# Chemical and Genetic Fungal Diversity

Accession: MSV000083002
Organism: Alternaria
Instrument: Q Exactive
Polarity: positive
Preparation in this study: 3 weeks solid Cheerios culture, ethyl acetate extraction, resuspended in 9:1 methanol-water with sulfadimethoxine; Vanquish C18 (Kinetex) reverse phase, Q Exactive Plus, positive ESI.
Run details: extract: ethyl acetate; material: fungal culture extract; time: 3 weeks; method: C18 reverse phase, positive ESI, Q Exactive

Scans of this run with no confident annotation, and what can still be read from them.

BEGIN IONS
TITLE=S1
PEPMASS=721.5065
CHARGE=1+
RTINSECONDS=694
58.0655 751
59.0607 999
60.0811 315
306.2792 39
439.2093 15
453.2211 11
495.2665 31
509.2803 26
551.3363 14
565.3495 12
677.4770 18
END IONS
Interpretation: By mass alone: 60.0811 C3H10N+, 59.0607 C2H7N2+, 58.0655 C3H8N+. Ranked ion formulas (unconfirmed): C34H69N6O10+ (83% of fragment height); C44H70N2O4P+ (83% of fragment height). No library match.

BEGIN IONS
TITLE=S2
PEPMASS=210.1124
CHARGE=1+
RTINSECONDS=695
57.0702 999 C4H9+
85.0648 152 C5H9O+
88.0759 30
89.0711 28
128.0343 127 C5H6NO3+
140.0341 52 C6H6NO3+
152.0706 24
156.0655 23
170.0814 225 C8H12NO3+
170.0966 762
170.1191 25
171.0998 186
171.1492 135
172.0970 70 C8H14NO3+
END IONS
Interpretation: Best ion formula, uncertain: C11H16NO3+.

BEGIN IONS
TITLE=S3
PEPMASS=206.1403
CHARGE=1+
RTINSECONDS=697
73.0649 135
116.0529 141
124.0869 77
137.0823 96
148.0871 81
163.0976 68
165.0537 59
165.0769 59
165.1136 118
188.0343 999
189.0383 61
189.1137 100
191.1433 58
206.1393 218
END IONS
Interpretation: Best ion formula, uncertain: C10H16N5+. The call may need more than this one scan.

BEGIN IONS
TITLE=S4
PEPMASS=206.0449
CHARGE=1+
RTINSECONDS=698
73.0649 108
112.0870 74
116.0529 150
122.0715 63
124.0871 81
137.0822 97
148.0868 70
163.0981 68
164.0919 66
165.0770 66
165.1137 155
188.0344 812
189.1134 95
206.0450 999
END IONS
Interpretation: Precursor loses H2O to 188.0344. Ranked ion formulas (unconfirmed): C10H8NO4+ (15% of fragment height). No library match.

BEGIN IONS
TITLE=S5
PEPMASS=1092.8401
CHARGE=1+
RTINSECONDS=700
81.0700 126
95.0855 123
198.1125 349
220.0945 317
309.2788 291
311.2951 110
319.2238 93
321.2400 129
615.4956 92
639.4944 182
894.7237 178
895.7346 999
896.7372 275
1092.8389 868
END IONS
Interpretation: By mass alone: 95.0855 C7H11+, 81.0700 C6H9+. No confident formula. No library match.

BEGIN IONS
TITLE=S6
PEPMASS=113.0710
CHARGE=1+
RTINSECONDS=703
54.0342 121 C3H4N+
58.0654 38
68.0496 29
69.0336 103 C4H5O+
70.0652 180 C4H8N+
71.0604 66 C3H7N2+
72.0808 54
79.0543 37
83.0604 999 C4H7N2+
84.0638 34
95.0604 56 C5H7N2+
96.0808 173
97.0761 67
113.0710 111 precursor
END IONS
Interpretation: C5H9N2O+; most likely C5H8N2O as [M+H]+. No structure assigned.

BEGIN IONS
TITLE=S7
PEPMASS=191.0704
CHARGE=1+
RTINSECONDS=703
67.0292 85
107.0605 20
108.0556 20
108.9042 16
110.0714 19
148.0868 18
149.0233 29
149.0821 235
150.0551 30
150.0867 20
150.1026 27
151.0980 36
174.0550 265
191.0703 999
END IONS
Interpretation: Best ion formula, uncertain: C11H11O3+. This ion alone may not settle the call.

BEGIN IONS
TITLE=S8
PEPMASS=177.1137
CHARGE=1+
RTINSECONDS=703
82.0527 131
88.0216 202
95.0604 337 C5H7N2+
109.0761 183 C6H9N2+
110.0713 168 C5H8N3+
119.0493 130
134.0712 192 C7H8N3+
135.0668 203 C6H7N4+
135.0792 415 C7H9N3+•
136.0218 193
136.0756 345
136.0871 999 C7H10N3+
137.0824 429 C6H9N4+
177.1137 918 precursor
END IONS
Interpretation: Best ion formula, uncertain: C9H13N4+.

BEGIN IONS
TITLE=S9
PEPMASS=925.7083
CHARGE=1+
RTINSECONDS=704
67.0544 110 C5H7+
81.0699 162 C6H9+
83.0855 72 C6H11+
93.0700 71 C7H9+
95.0856 124 C7H11+
109.1012 107 C8H13+
277.2166 81 C18H29O2+
335.2187 103 C18H32NaO4+
351.2158 76 C20H31O5+
467.3737 97 C28H51O5+
493.3880 75
577.5178 112
669.4689 133 C39H66NaO7+
925.7078 999 precursor
END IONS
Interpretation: Best ion formula, uncertain: C55H98NaO9+.

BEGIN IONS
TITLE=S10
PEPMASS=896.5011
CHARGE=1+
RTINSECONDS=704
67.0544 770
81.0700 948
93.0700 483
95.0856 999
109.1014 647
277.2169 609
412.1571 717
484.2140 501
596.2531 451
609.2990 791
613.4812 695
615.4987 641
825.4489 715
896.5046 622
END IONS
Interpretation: By mass alone: 109.1014 C8H13+, 95.0856 C7H11+, 93.0700 C7H9+, 81.0700 C6H9+, 67.0544 C5H7+. No confident formula. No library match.

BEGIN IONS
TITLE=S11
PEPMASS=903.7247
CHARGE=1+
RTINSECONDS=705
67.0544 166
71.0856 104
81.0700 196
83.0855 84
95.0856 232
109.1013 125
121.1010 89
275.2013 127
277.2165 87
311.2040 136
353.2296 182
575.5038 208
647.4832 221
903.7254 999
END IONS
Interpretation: By mass alone: 121.1010 C9H13+, 109.1013 C8H13+, 95.0856 C7H11+, 83.0855 C6H11+, 81.0700 C6H9+, 71.0856 C5H11+, 67.0544 C5H7+. No confident formula. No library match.

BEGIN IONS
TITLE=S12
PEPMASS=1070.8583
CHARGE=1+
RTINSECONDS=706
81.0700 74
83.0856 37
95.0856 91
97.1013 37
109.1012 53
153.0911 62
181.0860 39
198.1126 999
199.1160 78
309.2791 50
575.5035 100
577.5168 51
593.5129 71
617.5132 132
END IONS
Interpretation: By mass alone: 153.0911 C9H13O2+, 109.1012 C8H13+, 95.0856 C7H11+, 81.0700 C6H9+. No confident formula. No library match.

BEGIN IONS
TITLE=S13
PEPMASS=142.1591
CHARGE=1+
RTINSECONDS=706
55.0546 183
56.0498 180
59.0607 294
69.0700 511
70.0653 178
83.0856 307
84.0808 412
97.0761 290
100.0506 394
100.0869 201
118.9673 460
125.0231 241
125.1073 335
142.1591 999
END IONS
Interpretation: Composition C9H20N+; not identified further.

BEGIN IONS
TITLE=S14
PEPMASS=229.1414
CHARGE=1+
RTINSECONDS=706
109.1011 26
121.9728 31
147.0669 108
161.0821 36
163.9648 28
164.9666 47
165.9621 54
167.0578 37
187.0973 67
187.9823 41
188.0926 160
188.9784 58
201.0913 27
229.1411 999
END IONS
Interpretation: Best ion formula, uncertain: C10H22NaO4+. This ion alone may not settle the call.

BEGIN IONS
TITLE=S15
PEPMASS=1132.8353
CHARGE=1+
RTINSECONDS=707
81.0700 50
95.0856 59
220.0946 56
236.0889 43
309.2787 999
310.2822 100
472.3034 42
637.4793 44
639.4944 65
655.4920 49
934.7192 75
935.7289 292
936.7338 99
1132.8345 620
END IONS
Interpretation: By mass alone: 95.0856 C7H11+, 81.0700 C6H9+. No confident formula. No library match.

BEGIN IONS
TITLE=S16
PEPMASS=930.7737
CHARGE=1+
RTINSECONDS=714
67.0544 750 C5H7+
69.0700 376 C5H9+
81.0700 998 C6H9+
93.0700 474 C7H9+
95.0856 999 C7H11+
107.0856 372 C8H11+
109.1012 593 C8H13+
121.1012 458 C9H13+
135.1169 403 C10H15+
277.2164 349 C18H29O2+
353.2299 354
601.5179 510 C39H69O4+
613.4819 431 C39H65O5+
615.4961 497
END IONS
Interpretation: C57H104NO8+; most likely C57H100O8 as [M+NH4]+. No structure assigned.

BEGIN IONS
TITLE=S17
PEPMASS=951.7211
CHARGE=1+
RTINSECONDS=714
67.0544 77 C5H7+
69.0700 34 C5H9+
81.0700 92 C6H9+
83.0855 43 C6H11+
93.0699 39 C7H9+
95.0856 74 C7H11+
109.1012 59 C8H13+
335.2192 54 C18H32NaO4+
353.2296 94 C18H34NaO5+
493.3880 38
655.4905 43 C39H68NaO6+
669.4672 67
671.4846 151 C39H68NaO7+
951.7227 999 precursor
END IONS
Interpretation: Best ion formula, uncertain: C57H100NaO9+.

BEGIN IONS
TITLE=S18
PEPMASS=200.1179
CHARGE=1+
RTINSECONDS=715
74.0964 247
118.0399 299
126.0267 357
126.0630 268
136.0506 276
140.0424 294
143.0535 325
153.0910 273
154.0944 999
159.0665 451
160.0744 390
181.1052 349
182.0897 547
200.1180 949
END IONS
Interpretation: By mass alone: 118.0399 C6H4N3+, 74.0964 C4H12N+. No confident formula. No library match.

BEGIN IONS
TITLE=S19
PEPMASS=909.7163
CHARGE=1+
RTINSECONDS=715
67.0544 70 C5H7+
69.0700 51 C5H9+
71.0857 41 C5H11+
81.0699 88 C6H9+
83.0856 59 C6H11+
93.0700 37 C7H9+
95.0856 87 C7H11+
109.1012 58 C8H13+
333.2035 77 C18H30NaO4+
335.2191 115 C18H32NaO4+
629.4748 72 C37H66NaO6+
653.4736 96 C39H66NaO6+
891.7201 34
909.7130 999 precursor
END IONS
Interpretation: Best ion formula, uncertain: C55H98NaO8+.

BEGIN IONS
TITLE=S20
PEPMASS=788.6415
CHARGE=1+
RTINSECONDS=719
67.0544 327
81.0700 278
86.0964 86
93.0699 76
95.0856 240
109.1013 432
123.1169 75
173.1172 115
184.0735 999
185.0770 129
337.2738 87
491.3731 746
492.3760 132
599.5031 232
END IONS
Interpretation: By mass alone: 173.1172 C9H17O3+, 123.1169 C9H15+, 109.1013 C8H13+, 95.0856 C7H11+, 93.0699 C7H9+, 86.0964 C5H12N+, 81.0700 C6H9+, 67.0544 C5H7+. No confident formula. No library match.

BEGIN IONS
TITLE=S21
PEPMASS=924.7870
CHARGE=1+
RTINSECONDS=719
67.0544 565 C5H7+
71.0856 470 C5H11+
81.0699 768 C6H9+
83.0855 472 C6H11+
95.0855 710 C7H11+
109.1013 751 C8H13+
277.2163 445 C18H29O2+
467.3729 892 C28H51O5+
493.3887 824 C30H53O5+
507.4044 362 C31H55O5+
533.4207 402
577.5190 999 C37H69O4+
589.4813 370
615.4979 422
END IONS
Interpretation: Best ion formula, uncertain: C55H106NO9+. This ion alone may not settle the call.

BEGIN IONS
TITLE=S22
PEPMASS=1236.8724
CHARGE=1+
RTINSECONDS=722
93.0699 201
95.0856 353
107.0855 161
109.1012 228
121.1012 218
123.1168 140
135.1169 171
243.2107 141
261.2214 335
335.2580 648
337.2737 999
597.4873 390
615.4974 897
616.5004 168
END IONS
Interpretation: By mass alone: 135.1169 C10H15+, 123.1168 C9H15+, 121.1012 C9H13+, 109.1012 C8H13+, 107.0855 C8H11+, 95.0856 C7H11+, 93.0699 C7H9+. No confident formula. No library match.

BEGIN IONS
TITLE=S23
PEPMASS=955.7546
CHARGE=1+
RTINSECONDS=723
67.0544 29 C5H7+
69.0699 28 C5H9+
81.0700 42 C6H9+
83.0856 24 C6H11+
95.0856 42 C7H11+
109.1013 24 C8H13+
353.2298 181 C18H34NaO5+
354.2332 20
671.4863 22 C39H68NaO7+
672.4891 32
673.4992 182
674.5014 49
675.5116 22
955.7554 999 precursor
END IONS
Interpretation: Best ion formula, uncertain: C57H104NaO9+.

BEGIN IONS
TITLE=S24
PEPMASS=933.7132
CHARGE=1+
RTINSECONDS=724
67.0544 60 C5H7+
69.0700 27 C5H9+
81.0699 73 C6H9+
93.0700 27 C7H9+
95.0856 59 C7H11+
109.1013 30 C8H13+
286.9900 27
333.2033 104 C18H30NaO4+
335.2194 110 C18H32NaO4+
637.4795 63 C39H66NaO5+
651.4588 41 C39H64NaO6+
653.4742 166 C39H66NaO6+
654.4772 36
933.7141 999 precursor
END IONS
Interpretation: Best ion formula, uncertain: C57H98NaO8+.

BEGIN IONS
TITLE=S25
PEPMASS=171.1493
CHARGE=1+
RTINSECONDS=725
57.0702 27 C4H9+
59.0607 33 C2H7N2+
72.0445 275 C3H6NO+
83.0855 82 C6H11+
84.0444 40 C4H6NO+
89.0710 545 C3H9N2O+
100.1121 37 C6H14N+
102.0188 21
111.0916 20
112.0759 22 C6H10NO+
114.0913 26 C6H12NO+
130.0500 73
130.1591 245
171.1492 999 precursor
END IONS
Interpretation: C9H19N2O+; most likely C9H18N2O as [M+H]+. No structure assigned.
Ranked candidates for C9H18N2O [M+H]+: 3-Cyclohexyl-1,1-dimethylurea, CN(C)C(=O)NC1CCCCC1, p=24%; not listed, p=76%

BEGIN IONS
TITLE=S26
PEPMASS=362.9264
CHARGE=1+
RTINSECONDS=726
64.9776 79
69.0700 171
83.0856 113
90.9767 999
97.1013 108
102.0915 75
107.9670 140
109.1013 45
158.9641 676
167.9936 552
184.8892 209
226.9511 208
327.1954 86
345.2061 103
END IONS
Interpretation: Reads as inorganic or metal-containing ion. This scan alone may not settle the call.

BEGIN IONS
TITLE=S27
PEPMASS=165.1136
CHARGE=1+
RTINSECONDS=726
66.0339 18
83.0605 17
107.0605 612 C6H7N2+
108.0636 22
115.9641 41
119.0856 20
120.0811 17
124.0395 23
124.0870 233 C6H10N3+
142.9671 103
148.0870 999 C8H10N3+
149.0915 46
156.9910 23
165.1137 546 precursor
END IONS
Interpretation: C8H13N4+; most likely C8H12N4 as [M+H]+. No structure assigned.
Ranked candidates for C8H12N4 [M+H]+: 5-ethanimidoyl-2,6-dimethylpyrimidin-4-amine, CC(=N)c1c(C)nc(C)nc1N, p=13%; not listed, p=87%

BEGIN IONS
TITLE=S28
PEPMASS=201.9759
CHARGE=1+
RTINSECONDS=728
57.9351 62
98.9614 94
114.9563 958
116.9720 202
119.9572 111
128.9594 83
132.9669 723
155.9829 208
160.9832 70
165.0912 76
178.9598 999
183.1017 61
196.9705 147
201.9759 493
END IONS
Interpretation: Reads as inorganic or metal-containing ion.

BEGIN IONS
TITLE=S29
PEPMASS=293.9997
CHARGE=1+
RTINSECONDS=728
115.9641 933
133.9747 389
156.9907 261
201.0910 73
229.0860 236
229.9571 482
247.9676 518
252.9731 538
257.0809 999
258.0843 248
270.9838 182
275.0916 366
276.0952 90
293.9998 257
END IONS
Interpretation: Reads as inorganic or metal-containing ion. This scan alone may not settle the call.
